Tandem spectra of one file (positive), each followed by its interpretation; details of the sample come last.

{"title": "F1", "z": "1+", "precMz": 250.1085, "productMz": [101.0410, 104.0697, 119.0150, 119.0513, 147.0461, 222.0414, 250.1081], "rel_int": [1, 1, 76, 2, 100, 1, 21], "ann": ["", "", "C4H7O2S+", "", "C6H11O2S+", "", "C10H20NO4S+ precursor"]}
Best ion formula, uncertain: C10H20NO4S+. It comes off at 33 s.

{"title": "F2", "z": "1+", "precMz": 260.1465, "productMz": [86.0958, 100.0748, 113.0587, 118.0852, 143.1165, 174.1110, 186.1108, 216.1001, 260.1469], "rel_int": [3, 10, 100, 1, 3, 24, 13, 2, 25], "ann": ["", "C5H10NO+", "C6H9O2+", "", "", "C8H16NO3+ (loss of C4H6O2)", "C9H16NO3+ (loss of C3H6O2)", "", "C12H22NO5+ precursor"]}
Likely formula C12H21NO5 ([M+H]+, ion C12H22NO5+). Class: Carboxylic acids and derivatives. It comes off at 39 s.

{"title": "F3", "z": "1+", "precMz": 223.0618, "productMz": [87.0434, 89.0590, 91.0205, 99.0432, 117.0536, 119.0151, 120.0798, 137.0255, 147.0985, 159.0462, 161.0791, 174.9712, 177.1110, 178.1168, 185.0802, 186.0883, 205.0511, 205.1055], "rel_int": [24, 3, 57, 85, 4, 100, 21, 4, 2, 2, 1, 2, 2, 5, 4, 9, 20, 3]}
Mass differences fit H2O to 205.0511, C5H8O4 to 91.0205. By mass alone: 120.0798 C8H10N+, 99.0432 C5H7O2+, 87.0434 C4H7O2+. Commonly read as 120.0798 (phenylalanine immonium), though other structures fit. Formula: undetermined. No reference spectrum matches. It comes off at 40 s.

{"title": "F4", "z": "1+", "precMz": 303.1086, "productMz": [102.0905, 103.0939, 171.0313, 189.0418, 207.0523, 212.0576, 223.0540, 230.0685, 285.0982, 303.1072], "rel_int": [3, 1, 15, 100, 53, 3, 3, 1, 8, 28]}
Formula candidates: C10H25O6P2+ (86% of fragment height). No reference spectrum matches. It comes off at 44 s.

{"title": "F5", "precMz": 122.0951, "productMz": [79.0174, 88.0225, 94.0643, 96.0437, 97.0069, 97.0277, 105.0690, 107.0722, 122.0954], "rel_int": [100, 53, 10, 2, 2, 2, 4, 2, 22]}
The ion is C8H12N+. This scan alone may not settle the call. Some main peaks are unassigned, so the spectrum may be mixed. It comes off at 62 s.

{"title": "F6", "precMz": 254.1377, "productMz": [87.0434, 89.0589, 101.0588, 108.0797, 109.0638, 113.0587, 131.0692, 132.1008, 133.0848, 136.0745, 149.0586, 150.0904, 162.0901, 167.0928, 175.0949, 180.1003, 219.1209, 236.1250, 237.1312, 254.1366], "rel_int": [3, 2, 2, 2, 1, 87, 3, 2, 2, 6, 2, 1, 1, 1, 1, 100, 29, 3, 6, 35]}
By mass alone: 136.0745 C8H10NO+, 113.0587 C6H9O2+. Formula: undetermined. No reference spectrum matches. It comes off at 102 s.

{"title": "F7", "z": "1+", "precMz": 228.1211, "productMz": [107.0481, 120.0796, 121.0637, 123.0428, 123.0667, 125.0585, 133.0509, 137.0584, 138.0536, 138.0661, 138.0900, 148.0743, 149.0584, 150.0536, 150.0900, 151.0614, 153.0770, 166.0847, 178.0845, 183.0873, 196.0950, 197.1027, 200.0685, 228.1209], "rel_int": [1, 1, 1, 2, 4, 3, 3, 2, 4, 2, 5, 5, 2, 5, 2, 41, 8, 100, 1, 3, 13, 6, 2, 3], "ann": ["", "", "", "", "", "", "", "", "", "", "C8H12NO+ (loss of C3H6O3)", "C9H10NO+ (loss of C2H8O3)", "", "C8H8NO2+ (loss of C3H10O2)", "", "C8H9NO2+•", "", "C9H12NO2+ (loss of C2H6O2)", "", "", "C10H14NO3+ (loss of CH4O)", "", "", "C11H18NO4+ precursor"]}
Best ion formula, uncertain: C11H18NO4+. It comes off at 105 s.

{"title": "F8", "z": "1+", "precMz": 184.1316, "productMz": [96.0799, 98.0956, 114.0903, 126.0902, 184.1315], "rel_int": [1, 21, 29, 100, 43], "ann": ["", "C6H12N+ (loss of C4H6O2)", "C6H12NO+ (loss of C4H6O)", "C7H12NO+ (loss of C3H6O)", "C10H18NO2+ precursor"]}
Likely formula C10H17NO2 ([M+H]+, ion C10H18NO2+). It comes off at 122 s.
Candidates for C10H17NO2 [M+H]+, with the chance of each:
- 1-(3-oxobutyl)azepan-2-one, CC(=O)CCN1CCCCCC1=O: 0.32
- other: 0.68

{"title": "F9", "z": "1+", "precMz": 301.1879, "productMz": [81.0693, 84.0803, 86.0959, 99.0432, 102.0905, 103.0938, 120.0798, 123.1158, 124.1193, 159.0643, 182.1160, 188.0669, 193.1368, 202.1054, 203.1091, 216.1210, 217.1247, 225.1366, 255.1553, 283.1732, 301.1897], "rel_int": [2, 1, 1, 1, 7, 2, 100, 3, 1, 1, 11, 2, 2, 2, 1, 3, 1, 4, 1, 1, 10], "ann": ["", "", "", "", "C5H12NO+", "", "C8H10N+", "", "", "", "C10H16NO2+", "", "", "", "", "", "", "C15H17N2+ (loss of C3H8O2)", "", "", "C18H25N2O2+ precursor"]}
Likely formula C18H24N2O2 ([M+H]+, ion C18H25N2O2+). It comes off at 126 s.

{"title": "F10", "z": "1+", "precMz": 251.1831, "productMz": [79.0538, 81.0694, 83.0849, 85.0641, 87.0434, 89.0590, 99.0796, 100.0830, 101.0589, 101.0953, 113.0587, 117.0900, 119.0151, 127.0743, 128.0776, 131.0692, 133.0307, 133.0846, 135.1003, 145.0846, 172.1035, 219.0669, 219.1209, 233.1368, 233.1729, 234.1402, 234.1834, 251.1828], "rel_int": [3, 24, 3, 6, 4, 6, 40, 8, 12, 2, 100, 25, 5, 24, 35, 3, 23, 3, 19, 2, 5, 6, 11, 2, 6, 3, 2, 22], "ann": ["", "C6H9+", "", "C5H9O+", "", "C4H9O2+", "C6H11O+", "", "C5H9O2+", "", "C6H9O2+", "C6H13O2+", "", "C7H11O2+", "", "", "", "", "C6H15O3+", "", "", "", "", "", "C12H25O4+ (loss of H2O)", "", "", "C12H27O5+ precursor"]}
Likely formula C12H26O5 ([M+H]+, ion C12H27O5+). It comes off at 129 s.
Candidates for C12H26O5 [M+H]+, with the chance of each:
- 2,2'-(Oxydimethanediyl)bis(2-ethylpropane-1,3-diol), CCC(CO)(CO)COCC(CC)(CO)CO: 0.34
- other: 0.66

{"title": "F11", "z": "1+", "precMz": 266.1572, "productMz": [87.0434, 94.0643, 103.0379, 113.0587, 115.0742, 118.0639, 121.9648, 127.0739, 131.0689, 136.0745, 143.0692, 145.0737, 188.1051, 192.0993, 196.1307, 197.0103, 207.0860, 208.0936, 215.0203, 216.1208, 220.1310, 221.1347, 230.1147, 231.1103, 238.1412, 248.0882, 248.1257, 248.1620], "rel_int": [8, 1, 2, 100, 1, 4, 3, 1, 2, 26, 5, 2, 1, 3, 2, 6, 8, 3, 3, 1, 6, 14, 3, 6, 3, 9, 9, 2], "ann": ["C4H7O2+", "", "", "C6H9O2+", "", "C8H8N+", "", "", "", "C8H10NO+", "C7H11O3+", "", "", "", "", "", "", "", "", "", "", "", "", "", "", "", "", ""]}
Best ion formula, uncertain: C11H24NO6+. It comes off at 145 s.

{"title": "F12", "z": "1+", "precMz": 348.1779, "productMz": [87.0433, 89.0590, 105.0327, 111.0432, 113.0222, 113.0588, 125.0586, 133.0848, 135.0792, 149.0584, 153.0534, 169.0846, 191.0927, 197.0792, 215.0903, 225.0742, 225.1095, 226.1056, 243.0842, 258.1459, 259.1142, 287.1099, 302.1360, 303.1407, 303.1687, 313.1249, 331.1357, 348.1774], "rel_int": [4, 30, 3, 4, 4, 100, 8, 42, 3, 9, 39, 5, 4, 52, 4, 26, 14, 4, 62, 5, 4, 7, 11, 18, 7, 4, 50, 30], "ann": ["", "", "", "C6H7O2+", "", "C6H9O2+", "C7H9O2+", "", "", "C9H9O2+", "C8H9O3+", "C9H13O3+", "", "C10H13O4+", "C10H15O5+", "C11H13O5+", "C12H17O4+", "", "", "C16H20NO2+ (loss of C3H6O3)", "", "", "C17H20NO4+ (loss of C2H6O)", "", "", "", "", "C19H26NO5+ precursor"]}
Best ion formula, uncertain: C19H26NO5+. It comes off at 152 s.

{"title": "F13", "z": "1+", "precMz": 310.1381, "productMz": [83.0485, 87.0433, 89.0589, 107.0695, 113.0587, 115.0742, 118.0852, 164.0689, 180.1003, 197.0876, 246.1103, 247.0978, 261.1311, 275.0930, 277.1284, 292.1122, 310.1389], "rel_int": [15, 1, 1, 1, 100, 1, 1, 5, 1, 1, 3, 3, 1, 1, 5, 2, 9], "ann": ["C5H7O+", "", "", "", "C6H9O2+", "", "", "C9H10NO2+", "", "", "", "", "", "", "", "", "C17H21NNaO3+ precursor"]}
Likely formula C17H21NO3 ([M+Na]+, ion C17H21NNaO3+). This ion alone may not settle the call. It comes off at 152 s.

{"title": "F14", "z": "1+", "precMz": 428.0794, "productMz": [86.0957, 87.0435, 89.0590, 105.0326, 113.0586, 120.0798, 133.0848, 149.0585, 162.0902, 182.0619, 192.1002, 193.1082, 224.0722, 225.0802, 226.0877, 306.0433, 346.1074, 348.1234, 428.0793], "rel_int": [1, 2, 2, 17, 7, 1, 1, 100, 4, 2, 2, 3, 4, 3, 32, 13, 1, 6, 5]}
Formula candidates: C18H22NO7S2+ (100% of fragment height). Assuming C18H22NO7S2+: peaks explained: 348.1234 C18H22NO4S+, 306.0433 C11H16NO5S2+, 226.0877 C11H16NO2S+, 224.0722 C11H14NO2S+, 149.0585 C9H9O2+, 113.0586 C6H9O2+, 105.0326 C7H5O+. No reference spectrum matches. It comes off at 156 s.

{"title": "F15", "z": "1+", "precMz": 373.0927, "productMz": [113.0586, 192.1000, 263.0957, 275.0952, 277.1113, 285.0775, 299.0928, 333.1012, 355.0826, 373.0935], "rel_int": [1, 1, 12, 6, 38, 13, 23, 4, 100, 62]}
Mass differences fit H2O to 355.0826, C2H2O3 to 299.0928. Formula: undetermined. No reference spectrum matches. It comes off at 163 s.

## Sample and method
Species: Homo sapiens
Instrument: Q Exactive
Material: tooth powder
Clinical group: no disease reported
Extract: methanol-water (1:1)
Method: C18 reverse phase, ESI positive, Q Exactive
Study: phase2 1000 teeth
